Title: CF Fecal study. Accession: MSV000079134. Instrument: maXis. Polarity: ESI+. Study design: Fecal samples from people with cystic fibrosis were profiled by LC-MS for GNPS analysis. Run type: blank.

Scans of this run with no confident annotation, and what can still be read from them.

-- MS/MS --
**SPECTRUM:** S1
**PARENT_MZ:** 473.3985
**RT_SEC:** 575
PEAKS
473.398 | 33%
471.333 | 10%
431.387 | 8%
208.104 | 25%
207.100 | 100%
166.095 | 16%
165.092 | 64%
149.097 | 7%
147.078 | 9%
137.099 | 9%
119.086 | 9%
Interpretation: Likely alpha-TOCHOPHERYL ACETATE, CC(=O)Oc1c(C)c(C)c2c(c1C)CCC(C)(CCCC(C)CCCC(C)CCCC(C)C)O2 or a close isomer (C31H52O3, [M+H]+). This scan alone may not settle the call.
Peak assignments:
165.092: C10H13O2+
207.100: C12H15O3+
431.387: C29H51O2+
473.398: C31H53O3+ (precursor)
Candidates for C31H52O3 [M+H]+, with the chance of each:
42% alpha-TOCHOPHERYL ACETATE, CC(=O)Oc1c(C)c(C)c2c(c1C)CCC(C)(CCCC(C)CCCC(C)CCCC(C)C)O2
13% CC(=O)Oc1c(C)c(C)c2c(c1C)CCC(C)(CCCCC(C)CCCC(C)CCC(C)C)O2
4% CCC(CCCC(C)CCCC(C)C)CCC1(C)CCc2c(C)c(OC(C)=O)c(C)c(C)c2O1
41% other

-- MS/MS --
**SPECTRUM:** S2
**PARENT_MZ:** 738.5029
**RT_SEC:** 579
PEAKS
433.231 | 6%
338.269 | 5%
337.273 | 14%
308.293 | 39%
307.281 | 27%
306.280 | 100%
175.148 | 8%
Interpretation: C41H73NO8P+; most likely C41H72NO8P as [M+H]+. No structure assigned.
Peak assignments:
175.148: C13H19+
306.280: C20H36NO+
308.293: C20H38NO+
337.273: C21H37O3+
338.269: C20H36NO3+
Candidates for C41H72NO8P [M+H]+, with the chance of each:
30% CCC=CCC=CCC=CCCCCCCCC(=O)OCC(O)COP(=O)(O)OCCNC(=O)CCCCCCCC=CCC=CCCCCC
70% other

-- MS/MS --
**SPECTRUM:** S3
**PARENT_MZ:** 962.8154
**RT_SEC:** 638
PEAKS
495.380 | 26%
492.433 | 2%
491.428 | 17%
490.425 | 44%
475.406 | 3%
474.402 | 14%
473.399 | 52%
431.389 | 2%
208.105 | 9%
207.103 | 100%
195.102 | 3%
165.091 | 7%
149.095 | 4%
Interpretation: Tentatively alpha-TOCHOPHERYL ACETATE, CC(=O)Oc1c(C)c(C)c2c(c1C)CCC(C)(CCCC(C)CCCC(C)CCCC(C)C)O2 or a related isomer (C31H52O3, [2M+NH4]+). This ion alone may not settle the call.
Peak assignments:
149.095: C10H13O+
165.091: C10H13O2+
207.103: C12H15O3+
473.399: C31H53O3+
490.425: C31H56NO3+
495.380: C33H51O3+

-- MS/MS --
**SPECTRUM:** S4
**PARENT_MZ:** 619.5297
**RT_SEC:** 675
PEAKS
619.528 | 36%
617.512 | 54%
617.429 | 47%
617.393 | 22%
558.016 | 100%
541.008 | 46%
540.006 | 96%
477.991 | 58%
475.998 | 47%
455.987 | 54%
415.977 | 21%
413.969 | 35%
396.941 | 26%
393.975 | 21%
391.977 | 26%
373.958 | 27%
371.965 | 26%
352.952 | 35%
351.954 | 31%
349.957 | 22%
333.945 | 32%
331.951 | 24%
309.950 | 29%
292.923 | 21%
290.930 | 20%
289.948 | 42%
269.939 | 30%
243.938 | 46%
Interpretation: Likely inorganic or metal-containing ion.

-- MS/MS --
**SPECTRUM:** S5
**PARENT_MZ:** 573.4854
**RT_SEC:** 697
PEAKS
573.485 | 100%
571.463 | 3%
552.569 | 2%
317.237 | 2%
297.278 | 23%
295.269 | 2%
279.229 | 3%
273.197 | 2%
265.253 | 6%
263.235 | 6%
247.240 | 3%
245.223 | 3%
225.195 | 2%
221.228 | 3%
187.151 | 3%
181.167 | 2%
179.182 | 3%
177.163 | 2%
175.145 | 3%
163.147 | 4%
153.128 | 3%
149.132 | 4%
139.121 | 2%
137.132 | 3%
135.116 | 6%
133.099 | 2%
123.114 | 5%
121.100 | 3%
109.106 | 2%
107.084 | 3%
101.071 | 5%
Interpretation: Candidate ion formulas, none certain: C32H65N2O6+ (78% of fragment height). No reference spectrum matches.

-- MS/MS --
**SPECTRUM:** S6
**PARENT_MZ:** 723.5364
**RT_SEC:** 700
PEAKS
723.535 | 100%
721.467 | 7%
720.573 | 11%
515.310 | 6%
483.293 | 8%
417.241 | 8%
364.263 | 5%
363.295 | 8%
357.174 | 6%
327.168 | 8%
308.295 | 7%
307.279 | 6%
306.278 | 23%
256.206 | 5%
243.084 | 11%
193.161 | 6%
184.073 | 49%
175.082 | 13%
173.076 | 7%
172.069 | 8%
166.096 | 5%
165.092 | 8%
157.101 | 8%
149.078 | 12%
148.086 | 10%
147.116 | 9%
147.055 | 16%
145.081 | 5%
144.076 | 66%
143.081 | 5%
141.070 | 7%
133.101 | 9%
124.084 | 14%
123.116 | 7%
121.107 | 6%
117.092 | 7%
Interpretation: Formula: undetermined. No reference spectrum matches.

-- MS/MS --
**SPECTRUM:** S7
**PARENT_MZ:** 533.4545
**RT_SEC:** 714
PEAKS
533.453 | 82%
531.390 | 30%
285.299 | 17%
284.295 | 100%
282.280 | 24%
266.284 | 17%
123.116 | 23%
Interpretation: Best ion formula, uncertain: C32H62NaO4+. This ion alone may not settle the call. Some main peaks are unassigned, so the spectrum may be mixed.

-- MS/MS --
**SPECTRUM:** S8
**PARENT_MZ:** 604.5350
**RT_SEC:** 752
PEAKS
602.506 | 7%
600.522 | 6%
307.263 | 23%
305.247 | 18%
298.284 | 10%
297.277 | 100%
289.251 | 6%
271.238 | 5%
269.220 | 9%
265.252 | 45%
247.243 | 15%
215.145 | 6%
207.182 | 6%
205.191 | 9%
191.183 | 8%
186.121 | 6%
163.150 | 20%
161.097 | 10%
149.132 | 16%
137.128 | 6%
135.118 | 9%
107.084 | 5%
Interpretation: Formula: undetermined. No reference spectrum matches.
